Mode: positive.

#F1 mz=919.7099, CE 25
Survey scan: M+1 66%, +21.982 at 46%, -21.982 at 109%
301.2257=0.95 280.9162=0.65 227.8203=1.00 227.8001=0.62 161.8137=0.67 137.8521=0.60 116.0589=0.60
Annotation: Ion formula probably C55H101KNaO6+. Another ion of the same compound would help confirm this. Observed at 21.9 min.

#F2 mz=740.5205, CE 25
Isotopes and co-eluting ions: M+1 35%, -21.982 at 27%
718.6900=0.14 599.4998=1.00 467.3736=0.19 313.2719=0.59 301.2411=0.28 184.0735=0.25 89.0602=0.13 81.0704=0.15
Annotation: Composition C41H75NO8P+; not identified further. Observed at 20.9 min.

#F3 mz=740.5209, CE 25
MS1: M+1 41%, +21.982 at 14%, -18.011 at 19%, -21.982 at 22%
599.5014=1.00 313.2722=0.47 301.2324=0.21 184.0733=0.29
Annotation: Composition C41H75NO8P+; not identified further. This scan alone may not settle the call. Observed at 21.3 min.

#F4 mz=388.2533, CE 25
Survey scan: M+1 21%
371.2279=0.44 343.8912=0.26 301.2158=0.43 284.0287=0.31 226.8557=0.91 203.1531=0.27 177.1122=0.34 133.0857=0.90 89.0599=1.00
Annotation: [M+NH4]+ of C16H34O9, probably Octaethylene glycol, OCCOCCOCCOCCOCCOCCOCCOCCO. Observed at 21.5 min.
Possible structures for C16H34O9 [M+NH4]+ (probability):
- Octaethylene glycol, OCCOCCOCCOCCOCCOCCOCCOCCO, p=0.79
- something else, p=0.21
Peak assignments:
- 371.2279 C16H35O9+ (NH3 lost)
- 177.1122 C8H17O4+ (*CCOCCOCCOCCO)
- 133.0857 C6H13O3+ (*CCOCCOCCO)
- 89.0599 C4H9O2+ (*CCOCCO)

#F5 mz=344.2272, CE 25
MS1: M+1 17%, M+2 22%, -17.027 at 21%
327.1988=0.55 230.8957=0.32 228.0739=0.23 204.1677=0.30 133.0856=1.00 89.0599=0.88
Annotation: Tentatively heptaethylene glycol, OCCOCCOCCOCCOCCOCCOCCO (C14H30O8, [M+NH4]+). This spectrum alone may not be enough to confirm it. Observed at 21.5 min.
Possible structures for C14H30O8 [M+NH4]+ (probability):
- heptaethylene glycol, OCCOCCOCCOCCOCCOCCOCCO, p=0.66
- something else, p=0.34
Peak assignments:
- 133.0856 C6H13O3+
- 89.0599 C4H9O2+

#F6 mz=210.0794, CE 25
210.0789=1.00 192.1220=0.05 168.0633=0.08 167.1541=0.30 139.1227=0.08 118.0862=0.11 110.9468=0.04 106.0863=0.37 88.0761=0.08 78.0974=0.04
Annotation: Ion formula probably C7H16NO4S+. This spectrum alone may not be enough to confirm it. The spectrum may be mixed. Observed at 23.0 min.

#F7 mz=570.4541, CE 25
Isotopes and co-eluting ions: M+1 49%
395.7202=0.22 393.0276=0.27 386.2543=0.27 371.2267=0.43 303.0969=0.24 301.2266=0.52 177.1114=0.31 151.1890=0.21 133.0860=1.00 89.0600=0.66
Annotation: Composition C29H64NO9+; not identified further. This scan alone may not settle the call. Observed at 23.2 min.
Peak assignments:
- 371.2267 C16H35O9+
- 133.0860 C6H13O3+
- 89.0600 C4H9O2+

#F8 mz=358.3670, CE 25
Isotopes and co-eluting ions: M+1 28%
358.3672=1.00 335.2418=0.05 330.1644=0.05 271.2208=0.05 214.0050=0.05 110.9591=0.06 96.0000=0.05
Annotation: Ion formula probably C22H48NO2+. Observed at 21.3 min.

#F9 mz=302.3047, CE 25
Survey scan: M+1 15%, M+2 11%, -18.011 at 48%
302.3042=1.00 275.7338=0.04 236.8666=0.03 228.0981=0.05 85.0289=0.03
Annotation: Ion formula probably C18H40NO2+. Observed at 23.9 min.

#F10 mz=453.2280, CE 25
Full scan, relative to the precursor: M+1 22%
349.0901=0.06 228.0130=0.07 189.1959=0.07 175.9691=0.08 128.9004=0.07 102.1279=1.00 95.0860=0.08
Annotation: Fragments with one fitting formula: 102.1279 C6H16N+, 95.0860 C7H11+. Observed at 23.1 min.

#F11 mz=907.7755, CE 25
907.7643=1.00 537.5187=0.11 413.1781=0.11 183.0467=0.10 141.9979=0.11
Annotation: Ion formula probably C57H104NaO6+. This scan alone may not settle the call. The spectrum may be mixed. Observed at 24.0 min.

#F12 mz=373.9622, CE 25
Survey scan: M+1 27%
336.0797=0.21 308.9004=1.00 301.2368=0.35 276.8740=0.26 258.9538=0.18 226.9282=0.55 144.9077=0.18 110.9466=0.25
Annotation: Likely inorganic or metal-containing ion. Observed at 23.9 min.

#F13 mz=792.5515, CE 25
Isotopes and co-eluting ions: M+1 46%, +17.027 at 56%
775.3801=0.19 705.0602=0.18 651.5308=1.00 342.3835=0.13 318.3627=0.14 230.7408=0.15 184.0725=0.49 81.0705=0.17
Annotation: Ion formula probably C45H79NO8P+. Observed at 23.5 min.

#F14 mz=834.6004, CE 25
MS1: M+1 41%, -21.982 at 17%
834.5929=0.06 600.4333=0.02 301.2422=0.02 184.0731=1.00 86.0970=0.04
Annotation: Ion C48H85NO8P+, likely [M+H]+ of C48H84NO8P; structure open. Class: Glycerophospholipids. Observed at 23.3 min.
Peak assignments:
- 834.5929 C48H85NO8P+ (precursor)
- 184.0731 C5H15NO4P+

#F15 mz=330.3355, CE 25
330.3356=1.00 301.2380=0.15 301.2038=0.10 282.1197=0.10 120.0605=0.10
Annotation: Ion formula probably C20H44NO2+. The spectrum may be mixed. Observed at 23.2 min.

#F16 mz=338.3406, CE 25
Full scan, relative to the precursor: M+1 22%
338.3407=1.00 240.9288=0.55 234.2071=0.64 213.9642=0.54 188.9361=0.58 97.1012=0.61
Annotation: Ion formula probably C22H44NO+. Some main peaks are unassigned, so the spectrum may be mixed. Observed at 22.3 min.

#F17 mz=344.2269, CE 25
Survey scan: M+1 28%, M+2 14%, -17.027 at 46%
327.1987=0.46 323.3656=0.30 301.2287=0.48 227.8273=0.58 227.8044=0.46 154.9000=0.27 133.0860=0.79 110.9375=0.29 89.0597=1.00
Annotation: Tentatively heptaethylene glycol, OCCOCCOCCOCCOCCOCCOCCO (C14H30O8, [M+NH4]+). Some main peaks are unassigned, so the spectrum may be mixed. Observed at 22.4 min.

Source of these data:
Organism or sample type: Mus musculus
Acquired on: Thermo Q Exactive Plus Orbitrap
Treatment: 24 h fasting then N-acetylcysteine
Material: liver
Method: positive mode, reversed phase C18
Time: 3 h NAC
Genotype: wild type
This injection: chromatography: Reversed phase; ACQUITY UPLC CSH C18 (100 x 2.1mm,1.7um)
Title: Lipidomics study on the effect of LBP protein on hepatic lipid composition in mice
